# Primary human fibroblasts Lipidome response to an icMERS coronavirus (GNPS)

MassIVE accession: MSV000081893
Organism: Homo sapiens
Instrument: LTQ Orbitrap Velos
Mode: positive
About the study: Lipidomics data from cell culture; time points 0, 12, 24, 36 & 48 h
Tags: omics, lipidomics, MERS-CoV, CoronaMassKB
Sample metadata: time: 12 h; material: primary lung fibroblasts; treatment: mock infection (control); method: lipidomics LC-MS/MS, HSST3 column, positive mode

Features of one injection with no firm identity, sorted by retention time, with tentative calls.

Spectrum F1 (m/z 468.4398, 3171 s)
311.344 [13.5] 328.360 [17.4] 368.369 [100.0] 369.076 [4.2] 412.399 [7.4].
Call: Composition C29H58NO3+; not identified further. This scan alone may not settle the call. Much of the strong signal is not assigned to this ion.

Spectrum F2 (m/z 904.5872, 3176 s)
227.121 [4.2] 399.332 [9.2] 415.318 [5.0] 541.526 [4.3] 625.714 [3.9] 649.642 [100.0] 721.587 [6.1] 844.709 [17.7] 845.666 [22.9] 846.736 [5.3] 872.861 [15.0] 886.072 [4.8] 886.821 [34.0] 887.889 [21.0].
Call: Ion formula probably C47H87NO13P+.

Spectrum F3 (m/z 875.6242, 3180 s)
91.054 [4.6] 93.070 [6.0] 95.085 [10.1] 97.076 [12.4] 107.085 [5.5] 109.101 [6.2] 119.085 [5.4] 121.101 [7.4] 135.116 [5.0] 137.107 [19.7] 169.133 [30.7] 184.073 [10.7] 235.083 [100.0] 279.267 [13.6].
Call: Fragments with one fitting formula: 137.107 C8H13N2+, 121.101 C9H13+, 119.085 C9H11+, 109.101 C8H13+, 107.085 C8H11+, 97.076 C5H9N2+, 95.085 C7H11+, 93.070 C7H9+.

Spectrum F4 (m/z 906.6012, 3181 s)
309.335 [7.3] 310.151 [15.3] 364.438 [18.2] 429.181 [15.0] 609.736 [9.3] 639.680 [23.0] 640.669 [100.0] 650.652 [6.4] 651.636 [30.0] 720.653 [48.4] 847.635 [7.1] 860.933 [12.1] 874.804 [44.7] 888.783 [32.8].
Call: Ion formula probably C47H89NO13P+. Another ion of the same compound would help confirm this.

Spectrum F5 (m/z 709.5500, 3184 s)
184.073 [100.0] [C5H15NO4P+] 185.076 [34.4] 186.077 [27.4] [C8H12NO4+] 187.081 [3.5].
Call: Likely the lipid PC 29:0 (C37H74NO8P, [M+NH4]+). This scan alone may not settle the call.

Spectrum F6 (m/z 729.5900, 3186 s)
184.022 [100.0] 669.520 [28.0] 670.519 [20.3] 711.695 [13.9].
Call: Ion formula probably C41H82N2O6P+. This scan alone may not settle the call. Much of the strong signal is not assigned to this ion.

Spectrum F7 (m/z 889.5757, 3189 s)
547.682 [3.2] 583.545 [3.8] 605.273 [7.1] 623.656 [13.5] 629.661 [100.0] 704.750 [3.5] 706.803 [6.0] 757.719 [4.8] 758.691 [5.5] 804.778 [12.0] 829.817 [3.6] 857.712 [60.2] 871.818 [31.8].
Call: Ion formula probably C47H86O13P+. This scan alone may not settle the call. Much of the strong signal is not assigned to this ion.

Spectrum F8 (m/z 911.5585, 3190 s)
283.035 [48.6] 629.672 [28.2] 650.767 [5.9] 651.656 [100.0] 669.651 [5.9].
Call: Ion formula probably C47H85NaO13P+. This scan alone may not settle the call. Much of the strong signal is not assigned to this ion.
